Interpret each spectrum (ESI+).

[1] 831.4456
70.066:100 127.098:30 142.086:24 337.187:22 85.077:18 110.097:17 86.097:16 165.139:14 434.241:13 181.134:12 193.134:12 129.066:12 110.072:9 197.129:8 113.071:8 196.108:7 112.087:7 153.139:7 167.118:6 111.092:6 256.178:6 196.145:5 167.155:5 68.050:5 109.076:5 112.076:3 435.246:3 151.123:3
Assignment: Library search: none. No confident formula. Small ions: 165.139 C10H17N2+, 153.139 C9H17N2+, 129.066 C5H9N2O2+, 127.098 C5H11N4+, 113.071 C5H9N2O+, 112.087 C5H10N3+, 111.092 C6H11N2+, 110.097 C7H12N+, 110.072 C5H8N3+, 86.097 C5H12N+, 85.077 C4H9N2+, 70.066 C4H8N+. It comes off at 10.3 min.

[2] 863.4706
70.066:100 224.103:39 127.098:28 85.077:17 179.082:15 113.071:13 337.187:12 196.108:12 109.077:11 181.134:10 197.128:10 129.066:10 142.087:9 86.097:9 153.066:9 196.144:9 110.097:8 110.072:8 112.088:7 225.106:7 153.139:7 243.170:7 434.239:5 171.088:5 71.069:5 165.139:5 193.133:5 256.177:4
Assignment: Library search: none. No confident formula. Small ions: 153.139 C9H17N2+, 129.066 C5H9N2O2+, 127.098 C5H11N4+, 113.071 C5H9N2O+, 110.097 C7H12N+, 109.077 C6H9N2+, 86.097 C5H12N+, 85.077 C4H9N2+, 70.066 C4H8N+. It comes off at 10.4 min.

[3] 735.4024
70.066:100[C4H8N+] 112.087:33[C5H10N3+] 115.087:26[C5H11N2O+] 183.149:21[C10H19N2O+] 137.024:12[C7H5O3+] 114.103:12[C5H12N3+] 58.066:11[C3H8N+] 86.097:9[C5H12N+] 251.103:7[C12H15N2O4+] 72.082:7[C4H10N+] 233.149:6 154.050:5[C7H8NO3+] 130.098:5[C5H12N3O+] 97.077:5[C5H9N2+] 95.061:4[C5H7N2+] 293.123:4 157.108:4 233.092:3 130.086:3 201.161:3 192.114:3 237.135:3 71.069:3 211.145:2 140.082:2
Assignment: Tentative composition C34H55N8O10+. It comes off at 10.4 min.

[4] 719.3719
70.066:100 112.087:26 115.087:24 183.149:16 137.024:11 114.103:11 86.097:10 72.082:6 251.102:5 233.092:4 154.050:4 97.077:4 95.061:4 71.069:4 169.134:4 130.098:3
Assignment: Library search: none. No confident formula. Small ions: 115.087 C5H11N2O+, 114.103 C5H12N3+, 112.087 C5H10N3+, 86.097 C5H12N+, 72.082 C4H10N+, 70.066 C4H8N+. It comes off at 10.5 min.

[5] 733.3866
70.066:100[C4H8N+] 112.087:27[C5H10N3+] 115.087:24[C5H11N2O+] 183.150:18[C10H19N2O+] 137.024:10[C7H5O3+] 114.103:8[C5H12N3+] 86.097:8[C5H12N+] 72.082:6[C4H10N+] 71.069:5 95.061:5[C5H7N2+] 251.103:4[C12H15N2O4+] 97.077:4[C5H9N2+] 154.050:4[C7H8NO3+] 231.134:4 130.098:4 237.134:4 157.109:3 233.092:3 192.114:2 140.082:2 293.126:2
Assignment: Tentative composition C34H53N8O10+. It comes off at 10.7 min.

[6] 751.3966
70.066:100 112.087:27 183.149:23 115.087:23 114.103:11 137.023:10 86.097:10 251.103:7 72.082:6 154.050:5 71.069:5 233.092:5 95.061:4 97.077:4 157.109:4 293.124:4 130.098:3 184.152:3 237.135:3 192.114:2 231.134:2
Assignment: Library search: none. No confident formula. Small ions: 115.087 C5H11N2O+, 114.103 C5H12N3+, 112.087 C5H10N3+, 86.097 C5H12N+, 72.082 C4H10N+, 70.066 C4H8N+. It comes off at 10.7 min.

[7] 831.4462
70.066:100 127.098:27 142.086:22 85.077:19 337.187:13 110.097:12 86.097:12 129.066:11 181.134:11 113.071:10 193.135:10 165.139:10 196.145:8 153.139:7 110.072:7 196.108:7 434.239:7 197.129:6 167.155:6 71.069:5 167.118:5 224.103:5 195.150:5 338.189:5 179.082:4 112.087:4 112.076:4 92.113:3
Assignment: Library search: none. No confident formula. Small ions: 167.155 C10H19N2+, 165.139 C10H17N2+, 153.139 C9H17N2+, 129.066 C5H9N2O2+, 127.098 C5H11N4+, 113.071 C5H9N2O+, 110.097 C7H12N+, 110.072 C5H8N3+, 86.097 C5H12N+, 85.077 C4H9N2+, 70.066 C4H8N+. It comes off at 10.8 min.

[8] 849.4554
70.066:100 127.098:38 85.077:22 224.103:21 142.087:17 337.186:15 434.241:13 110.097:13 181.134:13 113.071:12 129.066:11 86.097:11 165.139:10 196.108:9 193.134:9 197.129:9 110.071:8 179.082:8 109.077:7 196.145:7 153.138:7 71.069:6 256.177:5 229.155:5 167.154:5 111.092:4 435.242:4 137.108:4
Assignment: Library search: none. No confident formula. Small ions: 165.139 C10H17N2+, 129.066 C5H9N2O2+, 127.098 C5H11N4+, 113.071 C5H9N2O+, 110.097 C7H12N+, 110.071 C5H8N3+, 109.077 C6H9N2+, 86.097 C5H12N+, 85.077 C4H9N2+, 70.066 C4H8N+. It comes off at 10.9 min.

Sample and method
Organism: Theonella swinhoei
Instrument: Q Exactive
Preparation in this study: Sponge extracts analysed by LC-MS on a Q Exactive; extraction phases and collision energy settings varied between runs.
Project: Theonella swinhoei (white chemotype)
